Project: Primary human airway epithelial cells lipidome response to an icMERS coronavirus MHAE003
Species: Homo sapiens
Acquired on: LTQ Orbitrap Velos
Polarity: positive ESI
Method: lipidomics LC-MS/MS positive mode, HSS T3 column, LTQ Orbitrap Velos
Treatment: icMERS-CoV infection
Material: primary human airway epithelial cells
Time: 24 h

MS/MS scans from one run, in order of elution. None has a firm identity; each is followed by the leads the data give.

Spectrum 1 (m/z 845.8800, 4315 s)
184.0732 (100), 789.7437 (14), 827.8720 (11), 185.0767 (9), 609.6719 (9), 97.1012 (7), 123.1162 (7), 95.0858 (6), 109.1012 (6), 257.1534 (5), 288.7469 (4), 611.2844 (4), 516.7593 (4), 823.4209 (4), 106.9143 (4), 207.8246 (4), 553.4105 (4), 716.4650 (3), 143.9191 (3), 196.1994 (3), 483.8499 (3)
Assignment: Losses from the precursor: H2O to 827.8720. By mass alone: 123.1162 C9H15+, 109.1012 C8H13+, 97.1012 C7H13+, 95.0858 C7H11+. No formula scored well. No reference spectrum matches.

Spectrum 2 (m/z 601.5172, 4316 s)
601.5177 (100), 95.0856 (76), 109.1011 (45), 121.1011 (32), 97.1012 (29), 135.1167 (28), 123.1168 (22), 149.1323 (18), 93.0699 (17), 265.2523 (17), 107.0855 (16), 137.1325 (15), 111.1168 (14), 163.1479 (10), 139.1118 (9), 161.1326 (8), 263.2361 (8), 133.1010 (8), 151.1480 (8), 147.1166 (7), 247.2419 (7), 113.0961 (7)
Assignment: Likely formula C39H70O5 ([M+H-H2O]+, ion C39H69O4+).
Assigned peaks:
m/z 601.5177 C39H69O4+ (precursor)
m/z 265.2523 C18H33O+
m/z 263.2361 C18H31O+
m/z 247.2419 C18H31+
m/z 163.1479 C12H19+
m/z 161.1326 C12H17+
m/z 151.1480 C11H19+
m/z 149.1323 C11H17+
m/z 147.1166 C11H15+
m/z 139.1118 C9H15O+
m/z 137.1325 C10H17+
m/z 135.1167 C10H15+
m/z 133.1010 C10H13+
m/z 123.1168 C9H15+
m/z 121.1011 C9H13+
m/z 113.0961 C7H13O+
m/z 111.1168 C8H15+
m/z 109.1011 C8H13+
m/z 107.0855 C8H11+
m/z 97.1012 C7H13+
m/z 95.0856 C7H11+
m/z 93.0699 C7H9+

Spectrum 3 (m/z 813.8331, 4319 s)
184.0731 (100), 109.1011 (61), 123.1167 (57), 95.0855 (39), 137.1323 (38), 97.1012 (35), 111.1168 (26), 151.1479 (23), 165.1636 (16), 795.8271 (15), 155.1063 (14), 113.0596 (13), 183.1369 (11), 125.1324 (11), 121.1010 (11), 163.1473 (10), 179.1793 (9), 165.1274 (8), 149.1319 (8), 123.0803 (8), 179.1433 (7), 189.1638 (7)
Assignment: Losses from the precursor: H2O to 795.8271. By mass alone: 165.1636 C12H21+, 151.1479 C11H19+, 149.1319 C11H17+, 137.1323 C10H17+, 125.1324 C9H17+, 123.1167 C9H15+, 121.1010 C9H13+, 111.1168 C8H15+, 109.1011 C8H13+, 97.1012 C7H13+, 95.0855 C7H11+. No formula scored well. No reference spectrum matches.

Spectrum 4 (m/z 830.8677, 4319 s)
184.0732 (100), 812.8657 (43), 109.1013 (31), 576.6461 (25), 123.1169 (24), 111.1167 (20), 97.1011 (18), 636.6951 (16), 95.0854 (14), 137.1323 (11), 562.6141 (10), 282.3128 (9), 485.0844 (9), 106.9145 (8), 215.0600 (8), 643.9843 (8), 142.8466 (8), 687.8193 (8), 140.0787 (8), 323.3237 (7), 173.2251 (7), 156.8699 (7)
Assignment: By mass alone: 137.1323 C10H17+, 123.1169 C9H15+, 111.1167 C8H15+, 109.1013 C8H13+, 97.1011 C7H13+, 95.0854 C7H11+. No formula scored well. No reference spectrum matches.

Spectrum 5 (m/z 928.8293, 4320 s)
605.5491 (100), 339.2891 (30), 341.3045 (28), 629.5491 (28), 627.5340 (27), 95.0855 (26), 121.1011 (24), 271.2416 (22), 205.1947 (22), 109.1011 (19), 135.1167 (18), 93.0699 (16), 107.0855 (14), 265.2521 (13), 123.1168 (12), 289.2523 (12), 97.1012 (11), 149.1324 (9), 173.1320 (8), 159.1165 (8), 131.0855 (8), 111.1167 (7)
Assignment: Best ion formula, uncertain: C57H111NNaO6+. Another ion of the same compound would help confirm this.
Assigned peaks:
m/z 629.5491 C39H74NaO4+
m/z 627.5340 C39H72NaO4+
m/z 341.3045 C21H41O3+
m/z 289.2523 C20H33O+
m/z 271.2416 C20H31+
m/z 265.2521 C18H33O+
m/z 205.1947 C15H25+
m/z 173.1320 C13H17+
m/z 159.1165 C12H15+
m/z 149.1324 C11H17+
m/z 135.1167 C10H15+
m/z 131.0855 C10H11+
m/z 123.1168 C9H15+
m/z 121.1011 C9H13+
m/z 111.1167 C8H15+
m/z 109.1011 C8H13+
m/z 107.0855 C8H11+
m/z 97.1012 C7H13+
m/z 95.0855 C7H11+
m/z 93.0699 C7H9+

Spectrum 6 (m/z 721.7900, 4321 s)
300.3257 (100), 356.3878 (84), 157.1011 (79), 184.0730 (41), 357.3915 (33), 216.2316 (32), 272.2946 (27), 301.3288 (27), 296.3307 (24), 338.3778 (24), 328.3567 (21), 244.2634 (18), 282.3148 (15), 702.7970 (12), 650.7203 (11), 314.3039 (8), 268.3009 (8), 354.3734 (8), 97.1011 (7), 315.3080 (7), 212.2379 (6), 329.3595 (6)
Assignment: By mass alone: 157.1011 C12H13+, 97.1011 C7H13+. No formula scored well. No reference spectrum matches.

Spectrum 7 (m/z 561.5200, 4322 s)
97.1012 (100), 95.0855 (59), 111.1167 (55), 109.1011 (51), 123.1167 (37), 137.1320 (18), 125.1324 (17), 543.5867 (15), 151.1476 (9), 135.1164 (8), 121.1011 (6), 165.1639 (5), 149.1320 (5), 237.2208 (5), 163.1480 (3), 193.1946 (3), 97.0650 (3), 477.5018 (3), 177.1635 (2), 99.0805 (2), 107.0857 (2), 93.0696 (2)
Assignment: By mass alone: 165.1639 C12H21+, 151.1476 C11H19+, 149.1320 C11H17+, 137.1320 C10H17+, 135.1164 C10H15+, 125.1324 C9H17+, 123.1167 C9H15+, 121.1011 C9H13+, 111.1167 C8H15+, 109.1011 C8H13+, 97.1012 C7H13+, 95.0855 C7H11+. Ranked ion formulas (unconfirmed): C37H69O3+ 0.37. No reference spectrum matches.

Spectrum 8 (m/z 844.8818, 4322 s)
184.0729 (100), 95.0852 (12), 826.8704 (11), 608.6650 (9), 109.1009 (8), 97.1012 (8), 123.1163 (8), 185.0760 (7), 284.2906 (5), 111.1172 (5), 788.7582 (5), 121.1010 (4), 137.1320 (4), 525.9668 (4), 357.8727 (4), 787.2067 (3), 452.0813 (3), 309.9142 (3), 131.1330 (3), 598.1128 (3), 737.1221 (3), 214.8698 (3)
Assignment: Losses from the precursor: H2O to 826.8704. By mass alone: 123.1163 C9H15+, 109.1009 C8H13+, 97.1012 C7H13+, 95.0852 C7H11+. No formula scored well. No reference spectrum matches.

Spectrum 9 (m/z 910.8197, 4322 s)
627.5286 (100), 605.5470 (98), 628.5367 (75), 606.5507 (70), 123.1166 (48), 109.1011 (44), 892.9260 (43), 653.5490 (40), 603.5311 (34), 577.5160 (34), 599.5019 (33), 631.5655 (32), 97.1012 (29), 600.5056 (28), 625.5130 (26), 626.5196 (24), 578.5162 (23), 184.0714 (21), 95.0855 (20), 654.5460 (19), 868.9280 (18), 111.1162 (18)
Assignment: Best ion formula, uncertain: C59H108NO5+. This spectrum alone may not be enough to confirm it.
Assigned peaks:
m/z 654.5460 C42H72NO4+
m/z 653.5490 C43H73O4+
m/z 631.5655 C41H75O4+
m/z 605.5470 C39H73O4+
m/z 603.5311 C39H71O4+
m/z 599.5019 C39H67O4+
m/z 578.5162 C36H68NO4+
m/z 577.5160 C37H69O4+
m/z 123.1166 C9H15+
m/z 111.1162 C8H15+
m/z 109.1011 C8H13+
m/z 97.1012 C7H13+
m/z 95.0855 C7H11+

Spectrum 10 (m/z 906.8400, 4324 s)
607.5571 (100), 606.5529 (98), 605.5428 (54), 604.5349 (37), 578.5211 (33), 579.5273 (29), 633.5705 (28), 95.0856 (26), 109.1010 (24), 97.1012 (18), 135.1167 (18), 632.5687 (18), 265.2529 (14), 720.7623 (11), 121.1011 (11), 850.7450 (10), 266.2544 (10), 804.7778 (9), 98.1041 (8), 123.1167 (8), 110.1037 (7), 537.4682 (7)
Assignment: Best ion formula, uncertain: C57H112NO6+.

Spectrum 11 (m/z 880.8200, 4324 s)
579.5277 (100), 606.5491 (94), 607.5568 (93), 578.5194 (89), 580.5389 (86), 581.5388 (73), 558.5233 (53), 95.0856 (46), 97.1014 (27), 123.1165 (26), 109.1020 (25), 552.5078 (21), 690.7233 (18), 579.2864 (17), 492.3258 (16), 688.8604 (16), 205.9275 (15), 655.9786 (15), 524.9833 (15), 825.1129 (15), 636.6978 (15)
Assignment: By mass alone: 123.1165 C9H15+, 109.1020 C8H13+, 97.1014 C7H13+, 95.0856 C7H11+. No formula scored well. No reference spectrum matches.

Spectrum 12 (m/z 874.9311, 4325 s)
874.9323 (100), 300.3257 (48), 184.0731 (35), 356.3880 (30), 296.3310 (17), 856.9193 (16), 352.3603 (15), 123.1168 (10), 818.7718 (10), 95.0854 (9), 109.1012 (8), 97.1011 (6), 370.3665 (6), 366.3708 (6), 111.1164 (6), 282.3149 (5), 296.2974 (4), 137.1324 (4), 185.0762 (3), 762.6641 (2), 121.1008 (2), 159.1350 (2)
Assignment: Losses from the precursor: H2O to 856.9193. By mass alone: 137.1324 C10H17+, 123.1168 C9H15+, 111.1164 C8H15+, 109.1012 C8H13+, 97.1011 C7H13+, 95.0854 C7H11+. No formula scored well. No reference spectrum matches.

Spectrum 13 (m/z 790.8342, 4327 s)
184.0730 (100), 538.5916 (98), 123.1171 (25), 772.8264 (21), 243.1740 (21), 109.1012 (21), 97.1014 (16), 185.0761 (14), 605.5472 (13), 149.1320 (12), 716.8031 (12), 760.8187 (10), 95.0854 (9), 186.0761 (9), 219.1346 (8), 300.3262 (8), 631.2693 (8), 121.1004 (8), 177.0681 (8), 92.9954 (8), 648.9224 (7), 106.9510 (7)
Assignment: Losses from the precursor: H2O to 772.8264. By mass alone: 149.1320 C11H17+, 123.1171 C9H15+, 109.1012 C8H13+, 97.1014 C7H13+, 95.0854 C7H11+. No formula scored well. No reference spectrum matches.

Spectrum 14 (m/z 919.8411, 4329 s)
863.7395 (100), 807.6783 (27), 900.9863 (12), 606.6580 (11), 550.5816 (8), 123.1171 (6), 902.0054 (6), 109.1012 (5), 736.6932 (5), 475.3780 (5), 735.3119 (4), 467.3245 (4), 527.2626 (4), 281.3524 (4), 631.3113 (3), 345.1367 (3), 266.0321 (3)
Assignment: By mass alone: 123.1171 C9H15+, 109.1012 C8H13+. No formula scored well. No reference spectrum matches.

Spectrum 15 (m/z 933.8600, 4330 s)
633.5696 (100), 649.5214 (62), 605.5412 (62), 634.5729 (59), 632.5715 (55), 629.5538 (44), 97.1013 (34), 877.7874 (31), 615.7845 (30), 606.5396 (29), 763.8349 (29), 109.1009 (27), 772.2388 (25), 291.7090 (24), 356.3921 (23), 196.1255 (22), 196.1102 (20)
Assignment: Best ion formula, uncertain: C58H113N2O6+. This scan alone may not settle the call.
Assigned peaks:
m/z 763.8349 C51H107N2O+ (C7H6O5 lost)
m/z 634.5729 C40H76NO4+
m/z 633.5696 C40H75NO4+•
m/z 605.5412 C38H71NO4+•
m/z 196.1255 C15H16+•
m/z 196.1102 C11H16O3+•
m/z 109.1009 C8H13+
m/z 97.1013 C7H13+

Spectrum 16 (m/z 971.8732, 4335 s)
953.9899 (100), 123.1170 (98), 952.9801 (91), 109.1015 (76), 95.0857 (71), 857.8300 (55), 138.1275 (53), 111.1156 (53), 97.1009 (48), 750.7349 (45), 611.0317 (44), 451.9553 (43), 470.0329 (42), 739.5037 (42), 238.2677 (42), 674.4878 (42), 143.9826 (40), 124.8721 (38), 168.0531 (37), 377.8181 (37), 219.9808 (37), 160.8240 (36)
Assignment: Best ion formula, uncertain: C61H115N2O6+. Another ion of the same compound would help confirm this.

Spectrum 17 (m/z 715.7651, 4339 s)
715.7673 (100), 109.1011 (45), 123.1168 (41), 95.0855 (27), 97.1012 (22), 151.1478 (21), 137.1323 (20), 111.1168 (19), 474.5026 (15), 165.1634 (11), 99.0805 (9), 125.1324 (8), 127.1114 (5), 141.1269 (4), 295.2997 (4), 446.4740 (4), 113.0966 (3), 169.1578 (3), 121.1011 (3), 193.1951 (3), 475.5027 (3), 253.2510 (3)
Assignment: By mass alone: 165.1634 C12H21+, 151.1478 C11H19+, 137.1323 C10H17+, 125.1324 C9H17+, 123.1168 C9H15+, 121.1011 C9H13+, 113.0966 C7H13O+, 111.1168 C8H15+, 109.1011 C8H13+, 97.1012 C7H13+, 95.0855 C7H11+. Ranked ion formulas (unconfirmed): C50H99O+ 0.40. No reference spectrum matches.

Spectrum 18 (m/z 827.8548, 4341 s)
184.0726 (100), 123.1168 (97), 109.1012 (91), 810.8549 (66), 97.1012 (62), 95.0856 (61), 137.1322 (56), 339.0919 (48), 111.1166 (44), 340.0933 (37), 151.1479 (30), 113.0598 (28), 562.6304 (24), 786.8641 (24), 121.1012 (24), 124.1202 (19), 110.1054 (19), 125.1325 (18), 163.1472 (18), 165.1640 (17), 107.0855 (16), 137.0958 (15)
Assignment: By mass alone: 165.1640 C12H21+, 151.1479 C11H19+, 137.1322 C10H17+, 125.1325 C9H17+, 123.1168 C9H15+, 121.1012 C9H13+, 111.1166 C8H15+, 109.1012 C8H13+, 107.0855 C8H11+, 97.1012 C7H13+, 95.0856 C7H11+. No formula scored well. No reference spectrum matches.

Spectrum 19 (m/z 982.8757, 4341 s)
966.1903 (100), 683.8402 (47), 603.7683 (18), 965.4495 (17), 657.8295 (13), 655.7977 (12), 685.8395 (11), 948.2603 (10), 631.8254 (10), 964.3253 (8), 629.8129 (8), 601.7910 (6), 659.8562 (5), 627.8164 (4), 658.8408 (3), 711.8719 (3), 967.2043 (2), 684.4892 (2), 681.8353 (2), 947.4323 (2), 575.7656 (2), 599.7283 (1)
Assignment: Best ion formula, uncertain: C63H116NO6+. Some main peaks are unassigned, so the spectrum may be mixed.

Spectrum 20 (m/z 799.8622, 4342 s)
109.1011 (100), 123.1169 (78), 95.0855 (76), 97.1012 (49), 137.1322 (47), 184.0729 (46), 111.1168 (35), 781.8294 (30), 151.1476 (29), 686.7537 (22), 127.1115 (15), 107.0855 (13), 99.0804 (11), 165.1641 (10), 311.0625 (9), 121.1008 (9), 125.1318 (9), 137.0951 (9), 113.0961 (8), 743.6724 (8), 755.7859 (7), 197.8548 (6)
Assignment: By mass alone: 165.1641 C12H21+, 151.1476 C11H19+, 137.1322 C10H17+, 125.1318 C9H17+, 123.1169 C9H15+, 121.1008 C9H13+, 111.1168 C8H15+, 109.1011 C8H13+, 107.0855 C8H11+, 97.1012 C7H13+, 95.0855 C7H11+. No formula scored well. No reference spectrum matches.

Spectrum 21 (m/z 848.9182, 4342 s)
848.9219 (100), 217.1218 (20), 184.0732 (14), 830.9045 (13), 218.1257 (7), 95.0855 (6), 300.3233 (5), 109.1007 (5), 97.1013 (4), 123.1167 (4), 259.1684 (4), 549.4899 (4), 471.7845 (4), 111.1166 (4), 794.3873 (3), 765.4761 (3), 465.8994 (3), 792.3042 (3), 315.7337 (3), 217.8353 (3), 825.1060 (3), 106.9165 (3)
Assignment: By mass alone: 123.1167 C9H15+, 111.1166 C8H15+, 109.1007 C8H13+, 97.1013 C7H13+, 95.0855 C7H11+. No formula scored well. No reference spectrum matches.

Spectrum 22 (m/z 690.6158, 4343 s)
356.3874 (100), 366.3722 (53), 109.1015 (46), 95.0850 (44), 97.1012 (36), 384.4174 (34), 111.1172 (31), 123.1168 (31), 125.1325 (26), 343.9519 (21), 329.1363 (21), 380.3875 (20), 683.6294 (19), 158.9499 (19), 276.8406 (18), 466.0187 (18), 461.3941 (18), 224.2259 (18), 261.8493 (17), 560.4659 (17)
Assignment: Best ion formula, uncertain: C47H80NO2+. This scan alone may not settle the call.
Assigned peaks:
m/z 384.4174 C25H54NO+
m/z 380.3875 C25H50NO+
m/z 366.3722 C24H48NO+
m/z 356.3874 C23H50NO+
m/z 125.1325 C9H17+
m/z 123.1168 C9H15+
m/z 111.1172 C8H15+
m/z 109.1015 C8H13+
m/z 97.1012 C7H13+
m/z 95.0850 C7H11+
